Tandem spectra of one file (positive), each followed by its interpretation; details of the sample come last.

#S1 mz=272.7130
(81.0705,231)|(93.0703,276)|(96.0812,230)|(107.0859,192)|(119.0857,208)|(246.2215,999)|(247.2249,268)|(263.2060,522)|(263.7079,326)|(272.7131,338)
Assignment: No formula scored well. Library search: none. RT 355 s.

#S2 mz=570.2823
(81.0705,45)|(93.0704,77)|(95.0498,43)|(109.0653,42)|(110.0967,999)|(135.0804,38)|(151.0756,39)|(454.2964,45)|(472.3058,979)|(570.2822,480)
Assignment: Low-mass fragments fit 110.0967 C7H12N+, 93.0704 C7H9+. Formula candidates: C28H45NO9P+ (score 0.50, explains 93%). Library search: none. RT 361 s.

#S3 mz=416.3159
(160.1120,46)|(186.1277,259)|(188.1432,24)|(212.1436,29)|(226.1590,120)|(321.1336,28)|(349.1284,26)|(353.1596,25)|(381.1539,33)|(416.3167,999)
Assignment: Ion C26H42NO3+, likely [M+H]+ of C26H41NO3; structure open. (p = 0.71). RT 372 s.
Peak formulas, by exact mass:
  m/z 160.1120 C11H14N+
  m/z 186.1277 C13H16N+
  m/z 188.1432 C13H18N+
  m/z 212.1436 C15H18N+
  m/z 226.1590 C16H20N+ (C10H22O3 lost)
  m/z 416.3167 C26H42NO3+ (precursor)

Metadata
Source given for the study: environmental samples
Acquired on: Q Exactive
Preparation in this study: Seawater dissolved organic matter extracted by solid-phase extraction on PPL cartridges; analysed by LC-MS on a Q Exactive.
This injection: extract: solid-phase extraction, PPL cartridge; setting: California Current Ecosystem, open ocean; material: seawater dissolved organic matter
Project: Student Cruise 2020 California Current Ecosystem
Tags: DOM, Ocean, CCE
Repository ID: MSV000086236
